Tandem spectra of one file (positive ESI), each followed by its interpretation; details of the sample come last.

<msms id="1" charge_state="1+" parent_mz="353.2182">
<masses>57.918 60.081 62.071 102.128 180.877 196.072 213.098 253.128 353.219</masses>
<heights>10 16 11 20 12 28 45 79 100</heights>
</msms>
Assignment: Fragments with one fitting formula: 102.128 C6H16N+, 60.081 C3H10N+. tR 42 s. Collision energy 30.

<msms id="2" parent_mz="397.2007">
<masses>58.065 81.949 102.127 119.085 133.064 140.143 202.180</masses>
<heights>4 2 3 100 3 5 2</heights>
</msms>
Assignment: Composition C24H29O5+; not identified further. This scan alone may not settle the call. tR 41 s. Collision energy 30.
Possible structures for C24H30O6 [M+H-H2O]+ (probability): Dimethyldibenzylidene sorbitol, Cc1ccc(C2OC3COC(c4ccc(C)c(C)c4)OC3C(C(O)CO)O2)cc1C: 0.17; Cc1ccc(C)c(C2OC3COC(c4cc(C)ccc4C)OC3C(C(O)CO)O2)c1: 0.06; other: 0.77
Peaks: m/z 119.085 C9H11+

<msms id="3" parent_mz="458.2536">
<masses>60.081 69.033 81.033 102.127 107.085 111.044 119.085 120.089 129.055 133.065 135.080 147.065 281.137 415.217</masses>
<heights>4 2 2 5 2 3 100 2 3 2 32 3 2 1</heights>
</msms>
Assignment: Tentative formulas, best first: C26H36NO6+ (score 0.89, explains 88%). If C26H36NO6+: fragments: 135.080 C9H11O+, 119.085 C9H11+, 102.127 C6H16N+, 60.081 C3H10N+. tR 41 s. Collision energy 30.

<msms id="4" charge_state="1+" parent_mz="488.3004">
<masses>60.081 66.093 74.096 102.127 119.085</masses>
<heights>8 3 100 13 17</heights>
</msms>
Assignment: Ion formula probably C28H42NO6+. This scan alone may not settle the call. tR 41 s. Collision energy 30.
Peaks: m/z 60.081 C3H10N+; m/z 74.096 C4H12N+; m/z 102.127 C6H16N+; m/z 119.085 C9H11+

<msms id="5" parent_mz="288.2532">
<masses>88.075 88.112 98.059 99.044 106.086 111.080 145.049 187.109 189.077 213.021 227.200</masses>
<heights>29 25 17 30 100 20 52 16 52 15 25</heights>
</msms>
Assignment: [M+H]+ of C16H33NO3; a weak lead is Lauryl diethanolamide, CCCCCCCCCCCC(=O)N(CCO)CCO or something close to it. The spectrum may be mixed. tR 38 s. Collision energy 30.
Possible structures for C16H33NO3 [M+H]+ (probability): Lauryl diethanolamide, CCCCCCCCCCCC(=O)N(CCO)CCO: 0.56; other: 0.44
Peaks: m/z 88.075 C4H10NO+; m/z 88.112 C5H14N+; m/z 98.059 C5H8NO+; m/z 99.044 C5H7O2+; m/z 106.086 C4H12NO2+; m/z 111.080 C7H11O+; m/z 227.200 C14H27O2+

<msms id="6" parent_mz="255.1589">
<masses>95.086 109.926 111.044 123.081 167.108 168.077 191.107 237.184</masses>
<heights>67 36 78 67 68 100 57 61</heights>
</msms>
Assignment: Ion formula probably C14H23O4+. This scan alone may not settle the call. The spectrum may be mixed. tR 37 s. Collision energy 30.
Peaks: m/z 95.086 C7H11+; m/z 111.044 C6H7O2+; m/z 123.081 C8H11O+; m/z 168.077 C9H12O3+•; m/z 191.107 C12H15O2+

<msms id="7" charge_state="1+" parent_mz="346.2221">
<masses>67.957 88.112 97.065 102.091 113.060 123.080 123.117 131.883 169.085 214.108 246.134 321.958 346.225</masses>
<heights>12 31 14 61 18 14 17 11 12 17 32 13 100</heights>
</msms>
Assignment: Tentative formulas, best first: C17H32NO6+ (score 0.72, explains 58%). If C17H32NO6+: fragment formulas: 246.134 C11H20NO5+, 214.108 C10H16NO4+, 169.085 C9H13O3+, 123.117 C9H15+, 123.080 C8H11O+, 113.060 C6H9O2+, 102.091 C5H12NO+, 97.065 C6H9O+, 88.112 C5H14N+. tR 39 s. Collision energy 30.

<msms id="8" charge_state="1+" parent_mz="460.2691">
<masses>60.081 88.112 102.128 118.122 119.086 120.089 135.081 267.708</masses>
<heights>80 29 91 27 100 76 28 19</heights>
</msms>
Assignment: Fragments with one fitting formula: 135.081 C9H11O+, 119.086 C9H11+, 118.122 C6H16NO+, 102.128 C6H16N+, 88.112 C5H14N+, 60.081 C3H10N+. tR 41 s. Collision energy 30.

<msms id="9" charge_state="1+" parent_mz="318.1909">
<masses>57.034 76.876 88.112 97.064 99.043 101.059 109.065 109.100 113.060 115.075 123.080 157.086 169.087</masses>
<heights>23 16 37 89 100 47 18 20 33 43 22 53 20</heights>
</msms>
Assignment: Ion formula probably C15H28NO6+. tR 37 s. Collision energy 30.
Peaks: m/z 57.034 C3H5O+; m/z 97.064 C6H9O+; m/z 99.043 C5H7O2+; m/z 101.059 C5H9O2+; m/z 109.065 C7H9O+; m/z 109.100 C8H13+; m/z 113.060 C6H9O2+; m/z 115.075 C6H11O2+; m/z 123.080 C8H11O+; m/z 157.086 C8H13O3+

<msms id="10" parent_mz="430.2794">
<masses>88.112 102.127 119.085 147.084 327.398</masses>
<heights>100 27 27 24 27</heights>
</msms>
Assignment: Fragments with one fitting formula: 119.085 C9H11+, 88.112 C5H14N+. Tentative formulas, best first: C22H40NO7+ (score 0.37, explains 50%). The spectrum may be mixed. tR 37 s. Collision energy 30.

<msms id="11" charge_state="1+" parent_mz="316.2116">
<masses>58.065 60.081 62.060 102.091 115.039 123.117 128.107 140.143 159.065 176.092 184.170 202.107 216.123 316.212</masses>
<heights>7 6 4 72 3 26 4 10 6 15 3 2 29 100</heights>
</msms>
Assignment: [M+H]+ of C16H29NO5; a weak lead is COC(=O)CCC(=O)OCCN1C(C)(C)CC(O)CC1(C)C or something close to it. tR 42 s. Collision energy 30.
Possible structures for C16H29NO5 [M+H]+ (probability): COC(=O)CCC(=O)OCCN1C(C)(C)CC(O)CC1(C)C: 0.33; C=C(CC(=O)OC)OOCCN1C(C)(C)CC(O)CC1(C)C: 0.13; CC1(C)CC(O)CC(C)(C)N1CCOC(=O)CCCC(=O)O (in silico): 0.04; other: 0.50
Peaks: m/z 58.065 C3H8N+; m/z 60.081 C3H10N+; m/z 62.060 C2H8NO+; m/z 102.091 C5H12NO+; m/z 115.039 C5H7O3+; m/z 123.117 C9H15+; m/z 128.107 C7H14NO+; m/z 140.143 C9H18N+; m/z 159.065 C7H11O4+; m/z 176.092 C7H14NO4+; m/z 216.123 C10H18NO4+; m/z 316.212 precursor

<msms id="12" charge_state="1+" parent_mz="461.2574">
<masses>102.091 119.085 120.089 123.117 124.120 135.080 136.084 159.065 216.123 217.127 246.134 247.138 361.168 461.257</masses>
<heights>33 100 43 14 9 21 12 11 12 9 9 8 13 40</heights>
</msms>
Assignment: Fragments with one fitting formula: 159.065 C7H11O4+, 135.080 C9H11O+, 123.117 C9H15+, 119.085 C9H11+, 102.091 C5H12NO+. The spectrum may be mixed. tR 42 s. Collision energy 30.

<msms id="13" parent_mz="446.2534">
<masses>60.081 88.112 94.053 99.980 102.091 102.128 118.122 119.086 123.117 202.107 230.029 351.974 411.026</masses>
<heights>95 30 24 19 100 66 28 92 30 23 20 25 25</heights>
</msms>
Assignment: Composition C25H36NO6+; not identified further. This scan alone may not settle the call. The spectrum may be mixed. tR 41 s. Collision energy 30.
Peaks: m/z 119.086 C9H11+; m/z 123.117 C9H15+; m/z 202.107 C9H16NO4+

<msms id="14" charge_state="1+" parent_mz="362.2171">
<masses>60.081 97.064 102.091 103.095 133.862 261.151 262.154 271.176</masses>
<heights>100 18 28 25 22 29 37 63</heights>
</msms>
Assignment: Composition C17H32NO7+; not identified further. This scan alone may not settle the call. The spectrum may be mixed. tR 42 s. Collision energy 30.

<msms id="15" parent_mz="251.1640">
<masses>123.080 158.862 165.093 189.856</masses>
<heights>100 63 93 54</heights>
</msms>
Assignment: Composition C15H23O3+; not identified further. Much of the strong signal is not assigned to this ion. The spectrum may be mixed. tR 37 s. Collision energy 30.

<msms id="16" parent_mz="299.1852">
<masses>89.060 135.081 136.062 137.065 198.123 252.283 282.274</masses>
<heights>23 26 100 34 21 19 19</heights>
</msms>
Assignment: Composition C16H27O5+; not identified further. Another ion of the same compound would help confirm this. Much of the strong signal is not assigned to this ion. The spectrum may be mixed. tR 38 s. Collision energy 30.

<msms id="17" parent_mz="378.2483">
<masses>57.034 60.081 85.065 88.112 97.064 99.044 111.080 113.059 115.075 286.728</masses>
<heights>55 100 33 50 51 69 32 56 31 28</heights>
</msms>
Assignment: Ion formula probably C18H36NO7+. This scan alone may not settle the call. The spectrum may be mixed. tR 40 s. Collision energy 30.
Peaks: m/z 57.034 C3H5O+; m/z 60.081 C3H10N+; m/z 85.065 C5H9O+; m/z 88.112 C5H14N+; m/z 97.064 C6H9O+; m/z 99.044 C5H7O2+; m/z 111.080 C7H11O+; m/z 113.059 C6H9O2+; m/z 115.075 C6H11O2+

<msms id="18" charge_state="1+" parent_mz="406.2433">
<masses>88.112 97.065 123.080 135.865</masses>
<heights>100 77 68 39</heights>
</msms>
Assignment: Ion formula probably C19H36NO8+. This scan alone may not settle the call. tR 37 s. Collision energy 30.
Peaks: m/z 88.112 C5H14N+; m/z 97.065 C6H9O+; m/z 123.080 C8H11O+

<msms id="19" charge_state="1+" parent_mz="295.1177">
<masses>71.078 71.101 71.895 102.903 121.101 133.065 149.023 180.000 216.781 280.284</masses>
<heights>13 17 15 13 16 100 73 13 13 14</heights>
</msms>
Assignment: Ion formula probably C15H19O6+. This scan alone may not settle the call. tR 41 s. Collision energy 30.
Peaks: m/z 121.101 C9H13+; m/z 133.065 C9H9O+; m/z 149.023 C8H5O3+

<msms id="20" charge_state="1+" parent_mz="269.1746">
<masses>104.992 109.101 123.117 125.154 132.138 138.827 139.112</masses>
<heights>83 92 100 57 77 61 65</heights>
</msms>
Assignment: Composition C15H25O4+; not identified further. This scan alone may not settle the call. tR 41 s. Collision energy 30.

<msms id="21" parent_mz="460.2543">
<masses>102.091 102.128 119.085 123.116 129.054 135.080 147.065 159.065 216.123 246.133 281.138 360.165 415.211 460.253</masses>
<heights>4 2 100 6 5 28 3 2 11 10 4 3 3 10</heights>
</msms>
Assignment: Tentative formulas, best first: C22H38NO9+ (score 0.83, explains 93%). Top candidate: [M+NH4]+ of C22H34O9. If C22H38NO9+: fragments: 246.133 C11H20NO5+, 216.123 C10H18NO4+, 135.080 C9H11O+, 129.054 C6H9O3+, 123.116 C9H15+, 119.085 C9H11+. The spectrum may be mixed. tR 40 s. Collision energy 30.

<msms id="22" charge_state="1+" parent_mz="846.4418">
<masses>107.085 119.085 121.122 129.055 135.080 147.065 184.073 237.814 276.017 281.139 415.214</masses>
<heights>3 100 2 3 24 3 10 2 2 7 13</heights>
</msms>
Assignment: Fragments with one fitting formula: 135.080 C9H11O+, 119.085 C9H11+. tR 40 s. Collision energy 30.

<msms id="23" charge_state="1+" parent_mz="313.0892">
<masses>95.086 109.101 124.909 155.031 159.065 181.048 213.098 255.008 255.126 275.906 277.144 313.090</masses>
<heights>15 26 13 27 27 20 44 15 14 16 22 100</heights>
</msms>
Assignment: Composition C12H18NaO8+; not identified further. Another ion of the same compound would help confirm this. The spectrum may be mixed. tR 39 s. Collision energy 30.

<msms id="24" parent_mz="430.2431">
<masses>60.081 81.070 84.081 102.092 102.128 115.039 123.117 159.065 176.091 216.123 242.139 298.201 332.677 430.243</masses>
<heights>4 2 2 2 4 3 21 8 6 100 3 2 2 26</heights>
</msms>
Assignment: Likely COC(=O)CCC(=O)OCCN1C(C)(C)CC(OC(=O)CCC(=O)OC)CC1(C)C (C21H35NO8, [M+H]+). Class: Carboxylic acids and derivatives. tR 42 s. Collision energy 30.
Possible structures for C21H35NO8 [M+H]+ (probability): COC(=O)CCC(=O)OCCN1C(C)(C)CC(OC(=O)CCC(=O)OC)CC1(C)C: 0.77; other: 0.23
Peaks: m/z 123.117 C9H15+; m/z 159.065 C7H11O4+ from *CCOC(=O)CCC(=O)OC; m/z 176.091 C7H14NO4+; m/z 216.123 C10H18NO4+; m/z 430.243 precursor

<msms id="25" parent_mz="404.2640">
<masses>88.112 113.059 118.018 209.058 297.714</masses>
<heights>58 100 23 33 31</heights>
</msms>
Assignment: Ion formula probably C20H38NO7+. This scan alone may not settle the call. tR 39 s. Collision energy 30.
Peaks: m/z 88.112 C5H14N+; m/z 113.059 C6H9O2+

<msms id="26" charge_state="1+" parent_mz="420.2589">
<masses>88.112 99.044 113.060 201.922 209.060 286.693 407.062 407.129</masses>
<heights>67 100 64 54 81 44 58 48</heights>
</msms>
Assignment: Ion formula probably C20H38NO8+. tR 38 s. Collision energy 30.
Peaks: m/z 88.112 C5H14N+; m/z 99.044 C5H7O2+; m/z 113.060 C6H9O2+; m/z 209.060 C14H9O2+

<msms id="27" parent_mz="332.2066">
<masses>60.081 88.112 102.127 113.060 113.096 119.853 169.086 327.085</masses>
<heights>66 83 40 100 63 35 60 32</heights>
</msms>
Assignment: Ion formula probably C16H30NO6+. This scan alone may not settle the call. The spectrum may be mixed. tR 40 s. Collision energy 30.
Peaks: m/z 60.081 C3H10N+; m/z 88.112 C5H14N+; m/z 102.127 C6H16N+; m/z 113.060 C6H9O2+; m/z 113.096 C7H13O+; m/z 169.086 C9H13O3+

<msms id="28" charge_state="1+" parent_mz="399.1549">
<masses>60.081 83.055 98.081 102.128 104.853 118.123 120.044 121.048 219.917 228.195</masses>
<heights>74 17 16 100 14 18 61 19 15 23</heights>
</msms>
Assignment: Composition C21H23N2O6+; not identified further. This scan alone may not settle the call. tR 41 s. Collision energy 30.

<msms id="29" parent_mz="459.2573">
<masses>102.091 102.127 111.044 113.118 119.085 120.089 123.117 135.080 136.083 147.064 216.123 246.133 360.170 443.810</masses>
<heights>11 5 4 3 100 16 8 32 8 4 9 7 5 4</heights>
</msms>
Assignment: Fragments with one fitting formula: 135.080 C9H11O+, 123.117 C9H15+, 119.085 C9H11+, 102.127 C6H16N+, 102.091 C5H12NO+. tR 41 s. Collision energy 30.

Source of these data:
Sample origin: Caenorhabditis elegans
Mass spectrometer: Thermo Orbitrap ID-X Tribrid
Sample: medium: NGM plates with OP50, 51 mM NaCl; method: positive mode lipidomics, C18; time: day 1 adult; genotype: osm-8(dr170) mutant; material: whole worms (day 1 adults); chromatography: Reversed phase; Thermo Accucore Vanquish C18+ UHPLC (100 x 2.1mm, 1.5um)
Project: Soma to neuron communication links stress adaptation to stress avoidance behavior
